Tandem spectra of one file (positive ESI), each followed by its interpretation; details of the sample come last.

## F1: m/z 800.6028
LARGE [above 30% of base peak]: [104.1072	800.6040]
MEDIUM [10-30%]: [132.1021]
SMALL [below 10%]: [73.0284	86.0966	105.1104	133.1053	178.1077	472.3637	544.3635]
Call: Assigned ions: 178.1077 C7H16NO4+, 132.1021 C6H14NO2+, 104.1072 C5H14NO+, 86.0966 C5H12N+. Best ion formula, uncertain: C48H82NO8+. RT 1288 s.

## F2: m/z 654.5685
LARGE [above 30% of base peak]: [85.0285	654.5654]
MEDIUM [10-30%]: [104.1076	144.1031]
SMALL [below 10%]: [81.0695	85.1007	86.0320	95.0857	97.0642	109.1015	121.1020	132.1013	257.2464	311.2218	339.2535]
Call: Formula candidates: C39H76NO6+ (score 0.67, explains 87%). If C39H76NO6+: assigned ions: 339.2535 C20H35O4+, 311.2218 C18H31O4+, 95.0857 C7H11+, 85.0285 C4H5O2+. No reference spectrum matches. RT 1289 s.

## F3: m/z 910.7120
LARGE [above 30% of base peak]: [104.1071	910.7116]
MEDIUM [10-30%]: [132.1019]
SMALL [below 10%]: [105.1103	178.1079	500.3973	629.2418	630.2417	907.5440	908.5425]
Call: Peaks explained: 132.1019 C6H14NO2+, 104.1071 C5H14NO+. Best ion formula, uncertain: C56H96NO8+. RT 1289 s.

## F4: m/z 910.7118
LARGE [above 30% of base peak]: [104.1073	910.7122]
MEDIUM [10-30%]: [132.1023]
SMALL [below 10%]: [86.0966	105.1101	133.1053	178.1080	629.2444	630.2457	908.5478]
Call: Main product ions: 178.1080 C7H16NO4+, 132.1023 C6H14NO2+, 104.1073 C5H14NO+, 86.0966 C5H12N+. Best ion formula, uncertain: C56H96NO8+. RT 1291 s.

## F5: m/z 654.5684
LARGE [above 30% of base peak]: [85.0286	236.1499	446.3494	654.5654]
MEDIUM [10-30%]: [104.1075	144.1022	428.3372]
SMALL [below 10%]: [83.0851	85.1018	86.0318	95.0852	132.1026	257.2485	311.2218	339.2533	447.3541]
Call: Assigned ions: 446.3494 C24H48NO6+, 85.0286 C4H5O2+. Best ion formula, uncertain: C39H76NO6+. RT 1294 s.

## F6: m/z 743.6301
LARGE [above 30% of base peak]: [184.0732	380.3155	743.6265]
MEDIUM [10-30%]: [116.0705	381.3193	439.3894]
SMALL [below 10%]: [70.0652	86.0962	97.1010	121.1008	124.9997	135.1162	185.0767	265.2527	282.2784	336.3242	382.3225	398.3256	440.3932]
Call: Low-mass fragments fit 116.0705 C5H10NO2+, 70.0652 C4H8N+. No confident formula. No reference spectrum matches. RT 1298 s.

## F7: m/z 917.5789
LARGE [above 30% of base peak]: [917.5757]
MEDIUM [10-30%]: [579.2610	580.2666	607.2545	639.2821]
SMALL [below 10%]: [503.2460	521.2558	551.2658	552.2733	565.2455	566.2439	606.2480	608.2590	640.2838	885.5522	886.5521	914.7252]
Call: Mass differences fit CH4O to 885.5522. Ion C56H77N4O7+, likely [M+H]+ of C56H76N4O7; structure open. Class: Tetrapyrroles and derivatives. A better scan would help confirm this. RT 1300 s.
Ranked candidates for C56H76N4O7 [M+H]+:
- C=Cc1c(C)c2cc3nc(c4c5nc(cc6[nH]c(cc1[nH]2)c(C)c6CC)C(C)=C5C(=O)OC4(OC)C(=O)OC)C(CCC(=O)OCC=C(C)CCCC(C)CCCC(C)CCCC(C)C)C3C 29%
- C=Cc1c2[nH]c(c1C)C=C1N=C(C(=C(O)C(=O)OC)C3=NC(=CC4=NC(=C2)C(C)=C4CC)C(C)=C3C(=O)OC)C(CCC(=O)OCC=C(C)CCCC(C)CCCC(C)CCCC(C)C)C1C 20%
- something else 51%

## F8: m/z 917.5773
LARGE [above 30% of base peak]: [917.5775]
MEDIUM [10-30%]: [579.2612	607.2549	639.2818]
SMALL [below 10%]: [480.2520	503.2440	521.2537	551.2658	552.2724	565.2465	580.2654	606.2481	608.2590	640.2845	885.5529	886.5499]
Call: Mass differences fit CH4O to 885.5529. Fragment formulas: 639.2818 C36H39N4O7+, 607.2549 C35H35N4O6+, 579.2612 C34H35N4O5+, 565.2465 C33H33N4O5+. Tentatively C=Cc1c(C)c2cc3nc(c4c5nc(cc6[nH]c(cc1[nH]2)c(C)c6CC)C(C)=C5C(=O)OC4(OC)C(=O)OC)C(CCC(=O)OCC=C(C)CCCC(C)CCCC(C)CCCC(C)C)C3C or a related isomer (C56H76N4O7, [M+H]+). RT 1301 s.
Ranked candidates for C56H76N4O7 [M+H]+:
- C=Cc1c(C)c2cc3nc(c4c5nc(cc6[nH]c(cc1[nH]2)c(C)c6CC)C(C)=C5C(=O)OC4(OC)C(=O)OC)C(CCC(=O)OCC=C(C)CCCC(C)CCCC(C)CCCC(C)C)C3C 50%
- something else 50%

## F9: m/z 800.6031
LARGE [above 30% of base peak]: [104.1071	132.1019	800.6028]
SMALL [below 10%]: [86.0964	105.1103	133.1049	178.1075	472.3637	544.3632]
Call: Best ion formula, uncertain: C48H82NO8+. RT 1302 s.

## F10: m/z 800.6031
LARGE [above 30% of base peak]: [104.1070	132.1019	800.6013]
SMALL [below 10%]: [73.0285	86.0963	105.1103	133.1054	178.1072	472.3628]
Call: Fragments: 132.1019 C6H14NO2+, 104.1070 C5H14NO+. Best ion formula, uncertain: C48H82NO8+. RT 1304 s.

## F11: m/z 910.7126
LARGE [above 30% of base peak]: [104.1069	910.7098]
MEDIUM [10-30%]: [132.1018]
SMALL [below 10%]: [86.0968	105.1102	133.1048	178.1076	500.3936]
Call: Peaks explained: 178.1076 C7H16NO4+, 132.1018 C6H14NO2+, 104.1069 C5H14NO+. Best ion formula, uncertain: C56H96NO8+. RT 1304 s.

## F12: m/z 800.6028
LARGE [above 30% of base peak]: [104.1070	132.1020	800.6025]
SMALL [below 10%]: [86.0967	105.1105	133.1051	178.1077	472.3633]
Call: Fragments: 178.1077 C7H16NO4+, 132.1020 C6H14NO2+, 104.1070 C5H14NO+. Best ion formula, uncertain: C48H82NO8+. RT 1305 s.

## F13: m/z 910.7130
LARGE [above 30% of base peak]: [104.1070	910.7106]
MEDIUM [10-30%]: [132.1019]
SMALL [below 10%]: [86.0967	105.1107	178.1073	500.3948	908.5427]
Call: Peaks explained: 178.1073 C7H16NO4+, 132.1019 C6H14NO2+, 104.1070 C5H14NO+. Best ion formula, uncertain: C56H96NO8+. RT 1305 s.

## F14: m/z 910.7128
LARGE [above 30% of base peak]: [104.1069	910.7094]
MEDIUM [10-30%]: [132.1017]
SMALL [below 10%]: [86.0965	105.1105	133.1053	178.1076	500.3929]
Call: Peaks explained: 178.1076 C7H16NO4+, 132.1017 C6H14NO2+, 104.1069 C5H14NO+. Best ion formula, uncertain: C56H96NO8+. RT 1307 s.

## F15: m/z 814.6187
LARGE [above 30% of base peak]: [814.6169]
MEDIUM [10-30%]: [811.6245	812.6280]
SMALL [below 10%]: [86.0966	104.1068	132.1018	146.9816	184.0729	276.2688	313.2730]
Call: Low-mass fragments fit 104.1068 C5H14NO+, 86.0966 C5H12N+. No confident formula. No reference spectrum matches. RT 1311 s.

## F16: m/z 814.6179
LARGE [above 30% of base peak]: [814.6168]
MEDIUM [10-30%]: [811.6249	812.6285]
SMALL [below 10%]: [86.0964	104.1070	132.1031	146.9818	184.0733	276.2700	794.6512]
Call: Low-mass fragments fit 104.1070 C5H14NO+, 86.0964 C5H12N+. No confident formula. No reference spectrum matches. RT 1313 s.

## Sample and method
Source: Orbicella faveolata
MS platform: impact II
Study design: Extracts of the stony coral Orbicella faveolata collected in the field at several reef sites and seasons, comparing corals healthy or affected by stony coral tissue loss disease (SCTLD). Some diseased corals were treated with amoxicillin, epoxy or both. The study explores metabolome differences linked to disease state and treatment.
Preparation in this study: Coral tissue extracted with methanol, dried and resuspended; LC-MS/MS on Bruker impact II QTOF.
Material: coral tissue extract
Time: Winter
Setting: Sand
Health: healthy (SCTLD absent)
Dataset: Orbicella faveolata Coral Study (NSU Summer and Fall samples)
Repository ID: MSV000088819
